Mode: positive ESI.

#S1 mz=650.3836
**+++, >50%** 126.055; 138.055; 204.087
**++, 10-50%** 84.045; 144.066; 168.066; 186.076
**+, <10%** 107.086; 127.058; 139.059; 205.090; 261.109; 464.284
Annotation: By mass alone: 144.066 C6H10NO3+, 84.045 C4H6NO+. Observed at 180 s.

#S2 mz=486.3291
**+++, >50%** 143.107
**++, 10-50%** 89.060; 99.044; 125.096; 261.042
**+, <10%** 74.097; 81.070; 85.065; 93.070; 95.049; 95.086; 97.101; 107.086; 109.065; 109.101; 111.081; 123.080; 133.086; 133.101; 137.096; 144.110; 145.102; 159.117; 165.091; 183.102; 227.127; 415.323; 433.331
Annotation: By mass alone: 159.117 C12H15+, 145.102 C11H13+, 133.101 C10H13+, 109.101 C8H13+, 107.086 C8H11+, 95.086 C7H11+, 93.070 C7H9+, 89.060 C4H9O2+, 81.070 C6H9+, 74.097 C4H12N+. Observed at 183 s.

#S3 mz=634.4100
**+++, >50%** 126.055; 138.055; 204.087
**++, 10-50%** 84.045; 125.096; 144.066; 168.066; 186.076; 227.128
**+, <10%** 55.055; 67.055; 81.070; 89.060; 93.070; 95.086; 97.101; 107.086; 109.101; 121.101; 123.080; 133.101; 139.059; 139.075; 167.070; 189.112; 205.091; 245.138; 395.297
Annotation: Ranked ion formulas (unconfirmed): C39H56NO6+ (94% of fragment height). By mass alone: 144.066 C6H10NO3+, 107.086 C8H11+, 97.101 C7H13+, 84.045 C4H6NO+. Observed at 204 s.

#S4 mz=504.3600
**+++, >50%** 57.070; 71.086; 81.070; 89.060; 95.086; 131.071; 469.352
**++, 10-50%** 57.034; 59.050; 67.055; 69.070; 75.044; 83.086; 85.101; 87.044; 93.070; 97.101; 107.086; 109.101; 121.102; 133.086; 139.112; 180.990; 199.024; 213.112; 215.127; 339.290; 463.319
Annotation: By mass alone: 121.102 C9H13+, 109.101 C8H13+, 107.086 C8H11+, 97.101 C7H13+, 95.086 C7H11+, 93.070 C7H9+, 89.060 C4H9O2+, 87.044 C4H7O2+, 85.101 C6H13+, 83.086 C6H11+, 81.070 C6H9+, 75.044 C3H7O2+, 71.086 C5H11+, 69.070 C5H9+, 67.055 C5H7+, 59.050 C3H7O+, 57.070 C4H9+, 57.034 C3H5O+. Observed at 309 s.

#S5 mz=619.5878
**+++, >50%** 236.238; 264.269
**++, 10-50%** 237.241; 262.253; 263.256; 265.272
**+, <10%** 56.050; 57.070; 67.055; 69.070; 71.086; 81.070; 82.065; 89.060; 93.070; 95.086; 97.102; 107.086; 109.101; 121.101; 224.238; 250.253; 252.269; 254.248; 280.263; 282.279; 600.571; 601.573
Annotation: Tentatively the lipid Cer 40:3;O2 (C40H75NO3, [M+H]+). What was isolated is the M+1 isotope of that ion. Observed at 344 s.

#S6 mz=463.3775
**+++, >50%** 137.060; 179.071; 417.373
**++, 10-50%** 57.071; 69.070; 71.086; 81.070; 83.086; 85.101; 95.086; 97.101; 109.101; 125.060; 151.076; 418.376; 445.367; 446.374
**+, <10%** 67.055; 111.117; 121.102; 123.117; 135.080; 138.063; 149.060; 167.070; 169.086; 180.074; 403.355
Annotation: C29H51O4+; most likely C29H50O4 as [M+H]+. No structure assigned. Observed at 362 s.
Candidates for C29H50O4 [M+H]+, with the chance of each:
Alpha-Tocospiro A, CC(=O)C1(O)C(C)=C(C)C(=O)C12CCC(C)(CCCC(C)CCCC(C)CCCC(C)C)O2: 0.24
CC(=O)C12OC(C)(CCCC(C)CCCC(C)CCCC(C)C)CCC1(O)C(=O)C(C)=C2C: 0.12
CC1=C(C)C(=O)C2(CCC(C)(O)CCCC(C)CCCC(C)CCCC(C)C)OC2(C)C1=O: 0.10
CC1=C(CCC(C)(O)CCCC(C)CCCC(C)CCCC(C)C)C(=O)C2(C)OC2(C)C1=O: 0.08
other: 0.46
Assigned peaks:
446.374 C29H50O3+•
445.367 C29H49O3+ (H2O lost)
417.373 C28H49O2+ (CH2O2 lost)
179.071 C10H11O3+
169.086 C9H13O3+
167.070 C9H11O3+
151.076 C9H11O2+
149.060 C9H9O2+
137.060 C8H9O2+
135.080 C9H11O+
125.060 C7H9O2+
123.117 C9H15+
121.102 C9H13+
111.117 C8H15+
109.101 C8H13+
97.101 C7H13+
95.086 C7H11+
85.101 C6H13+
83.086 C6H11+
81.070 C6H9+
71.086 C5H11+
69.070 C5H9+
67.055 C5H7+
57.071 C4H9+

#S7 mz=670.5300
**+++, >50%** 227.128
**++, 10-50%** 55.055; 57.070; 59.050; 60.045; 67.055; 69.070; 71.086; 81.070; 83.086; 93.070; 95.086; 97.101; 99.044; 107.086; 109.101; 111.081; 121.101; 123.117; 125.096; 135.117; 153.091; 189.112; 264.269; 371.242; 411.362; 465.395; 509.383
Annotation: Ranked ion formulas (unconfirmed): C38H72NO8+ (96% of fragment height). By mass alone: 135.117 C10H15+, 123.117 C9H15+, 121.101 C9H13+, 109.101 C8H13+, 107.086 C8H11+, 97.101 C7H13+, 95.086 C7H11+, 93.070 C7H9+, 83.086 C6H11+, 81.070 C6H9+, 71.086 C5H11+, 69.070 C5H9+, 67.055 C5H7+, 60.045 C2H6NO+, 59.050 C3H7O+, 57.070 C4H9+, 55.055 C4H7+. Observed at 375 s.

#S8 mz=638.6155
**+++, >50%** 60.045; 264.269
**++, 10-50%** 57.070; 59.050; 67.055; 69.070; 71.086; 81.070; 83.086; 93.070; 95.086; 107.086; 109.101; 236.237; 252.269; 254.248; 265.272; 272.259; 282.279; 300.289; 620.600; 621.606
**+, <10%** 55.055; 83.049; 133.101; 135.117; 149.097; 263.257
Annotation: By mass alone: 135.117 C10H15+, 133.101 C10H13+, 109.101 C8H13+, 107.086 C8H11+, 95.086 C7H11+, 93.070 C7H9+, 83.086 C6H11+, 81.070 C6H9+, 71.086 C5H11+, 69.070 C5H9+, 67.055 C5H7+, 60.045 C2H6NO+, 59.050 C3H7O+, 57.070 C4H9+, 55.055 C4H7+. Observed at 375 s.

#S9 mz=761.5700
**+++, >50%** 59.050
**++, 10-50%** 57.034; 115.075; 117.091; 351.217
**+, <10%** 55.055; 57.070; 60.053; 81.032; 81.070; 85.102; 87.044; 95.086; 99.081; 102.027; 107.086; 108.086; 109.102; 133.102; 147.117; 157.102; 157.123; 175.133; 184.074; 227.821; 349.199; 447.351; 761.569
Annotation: By mass alone: 147.117 C11H15+, 133.102 C10H13+, 109.102 C8H13+, 95.086 C7H11+, 87.044 C4H7O2+, 81.070 C6H9+, 59.050 C3H7O+, 57.034 C3H5O+. Observed at 402 s.

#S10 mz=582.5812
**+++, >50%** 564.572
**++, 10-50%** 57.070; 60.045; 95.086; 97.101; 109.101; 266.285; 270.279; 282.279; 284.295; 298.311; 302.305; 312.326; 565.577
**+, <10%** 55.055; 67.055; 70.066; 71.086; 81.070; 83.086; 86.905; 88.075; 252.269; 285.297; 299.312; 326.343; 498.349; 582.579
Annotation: Tentatively the lipid Cer 37:0;O2 (C37H75NO3, [M+H]+). Observed at 426 s.
Assigned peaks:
582.579 C37H76NO3+ (precursor)
564.572 C37H74NO2+ (H2O lost)
326.343 C21H44NO+
312.326 C20H42NO+
302.305 C18H40NO2+
298.311 C19H40NO+
284.295 C18H38NO+
282.279 C18H36NO+
270.279 C17H36NO+
266.285 C18H36N+
252.269 C17H34N+
109.101 C8H13+
97.101 C7H13+
95.086 C7H11+
88.075 C4H10NO+
83.086 C6H11+
81.070 C6H9+
71.086 C5H11+
70.066 C4H8N+
67.055 C5H7+
60.045 C2H6NO+
57.070 C4H9+
55.055 C4H7+

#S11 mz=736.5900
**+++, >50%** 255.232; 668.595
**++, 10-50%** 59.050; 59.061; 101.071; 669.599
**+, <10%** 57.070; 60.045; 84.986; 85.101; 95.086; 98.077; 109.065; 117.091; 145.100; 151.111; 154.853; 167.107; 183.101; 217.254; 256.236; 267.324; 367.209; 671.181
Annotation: By mass alone: 101.071 C4H9N2O+, 95.086 C7H11+, 60.045 C2H6NO+, 59.061 C2H7N2+, 59.050 C3H7O+, 57.070 C4H9+. Observed at 427 s.

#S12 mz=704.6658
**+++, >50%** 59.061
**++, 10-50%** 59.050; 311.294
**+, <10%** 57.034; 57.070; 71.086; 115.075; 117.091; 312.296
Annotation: Ranked ion formulas (unconfirmed): C44H86N3O3+ (86% of fragment height). By mass alone: 59.061 C2H7N2+, 59.050 C3H7O+. Observed at 430 s.

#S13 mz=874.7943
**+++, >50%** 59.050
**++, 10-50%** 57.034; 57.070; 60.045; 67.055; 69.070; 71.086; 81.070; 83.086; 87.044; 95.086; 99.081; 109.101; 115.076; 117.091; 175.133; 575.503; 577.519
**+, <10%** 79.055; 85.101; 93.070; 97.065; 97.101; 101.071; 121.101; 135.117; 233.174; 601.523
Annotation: By mass alone: 135.117 C10H15+, 109.101 C8H13+, 101.071 C4H9N2O+, 97.101 C7H13+, 95.086 C7H11+, 87.044 C4H7O2+, 85.101 C6H13+, 83.086 C6H11+, 81.070 C6H9+, 71.086 C5H11+, 69.070 C5H9+, 67.055 C5H7+, 60.045 C2H6NO+, 59.050 C3H7O+, 57.070 C4H9+, 57.034 C3H5O+. Observed at 437 s.

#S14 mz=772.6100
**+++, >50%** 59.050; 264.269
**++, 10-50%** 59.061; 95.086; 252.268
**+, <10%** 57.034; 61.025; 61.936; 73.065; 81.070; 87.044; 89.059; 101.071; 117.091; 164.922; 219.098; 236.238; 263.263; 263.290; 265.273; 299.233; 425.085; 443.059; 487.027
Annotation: By mass alone: 101.071 C4H9N2O+, 95.086 C7H11+, 89.059 C4H9O2+, 87.044 C4H7O2+, 81.070 C6H9+, 59.061 C2H7N2+, 59.050 C3H7O+, 57.034 C3H5O+. Observed at 438 s.

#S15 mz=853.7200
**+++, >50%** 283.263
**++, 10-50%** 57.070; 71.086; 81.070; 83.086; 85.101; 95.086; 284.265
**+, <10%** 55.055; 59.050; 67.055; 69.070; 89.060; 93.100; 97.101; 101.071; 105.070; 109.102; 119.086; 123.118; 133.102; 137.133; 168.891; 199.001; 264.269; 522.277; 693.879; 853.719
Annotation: Tentative composition C53H98NaO6+. Observed at 442 s.
Assigned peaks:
853.719 C53H98NaO6+ (precursor)
283.263 C18H35O2+
137.133 C10H17+
133.102 C10H13+
123.118 C9H15+
119.086 C9H11+
109.102 C8H13+
97.101 C7H13+
95.086 C7H11+
85.101 C6H13+
83.086 C6H11+
81.070 C6H9+
71.086 C5H11+
69.070 C5H9+
67.055 C5H7+
59.050 C3H7O+
57.070 C4H9+
55.055 C4H7+

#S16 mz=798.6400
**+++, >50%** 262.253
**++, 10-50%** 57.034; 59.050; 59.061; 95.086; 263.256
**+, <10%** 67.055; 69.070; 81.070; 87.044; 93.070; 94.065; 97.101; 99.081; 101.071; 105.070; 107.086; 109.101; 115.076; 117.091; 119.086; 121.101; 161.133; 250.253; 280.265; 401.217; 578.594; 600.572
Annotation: Tentatively the lipid HexCer 40:2;O3 (C46H87NO9, [M+H]+). Observed at 443 s.
Assigned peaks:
600.572 C40H74NO2+
280.265 C18H34NO+
262.253 C18H32N+
250.253 C17H32N+
121.101 C9H13+
117.091 C6H13O2+
109.101 C8H13+
95.086 C7H11+
94.065 C6H8N+
93.070 C7H9+
87.044 C4H7O2+
81.070 C6H9+
69.070 C5H9+
67.055 C5H7+
59.050 C3H7O+
57.034 C3H5O+

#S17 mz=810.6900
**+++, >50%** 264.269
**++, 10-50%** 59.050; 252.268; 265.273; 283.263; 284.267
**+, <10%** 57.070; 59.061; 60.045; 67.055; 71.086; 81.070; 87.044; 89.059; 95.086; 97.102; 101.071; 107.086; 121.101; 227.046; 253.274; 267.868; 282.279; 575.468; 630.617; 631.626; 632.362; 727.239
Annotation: By mass alone: 101.071 C4H9N2O+, 87.044 C4H7O2+, 59.061 C2H7N2+, 59.050 C3H7O+. Observed at 448 s.

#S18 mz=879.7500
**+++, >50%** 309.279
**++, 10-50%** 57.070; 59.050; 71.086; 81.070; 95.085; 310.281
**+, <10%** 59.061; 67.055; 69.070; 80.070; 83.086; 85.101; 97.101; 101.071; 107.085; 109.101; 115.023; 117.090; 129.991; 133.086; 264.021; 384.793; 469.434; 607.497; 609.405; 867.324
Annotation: By mass alone: 109.101 C8H13+, 107.085 C8H11+, 101.071 C4H9N2O+, 97.101 C7H13+, 95.085 C7H11+, 85.101 C6H13+, 83.086 C6H11+, 81.070 C6H9+, 71.086 C5H11+, 69.070 C5H9+, 67.055 C5H7+, 59.061 C2H7N2+, 59.050 C3H7O+, 57.070 C4H9+. Observed at 452 s.

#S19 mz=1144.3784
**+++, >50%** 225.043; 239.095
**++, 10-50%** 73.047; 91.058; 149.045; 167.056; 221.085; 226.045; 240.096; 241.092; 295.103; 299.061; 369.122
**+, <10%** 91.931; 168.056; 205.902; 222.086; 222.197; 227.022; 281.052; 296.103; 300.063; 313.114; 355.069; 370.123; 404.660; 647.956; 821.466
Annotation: Likely siloxane background ion. Observed at 459 s.

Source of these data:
Organism or sample type: Homo sapiens
MS platform: Q Exactive
Study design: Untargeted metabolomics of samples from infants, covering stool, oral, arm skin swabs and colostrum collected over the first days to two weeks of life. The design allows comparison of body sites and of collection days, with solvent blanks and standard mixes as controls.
Sample metadata: method: C18 reverse phase, positive ESI, Q Exactive; extract: ethanol-water (9:1); material: feces; time: day 6
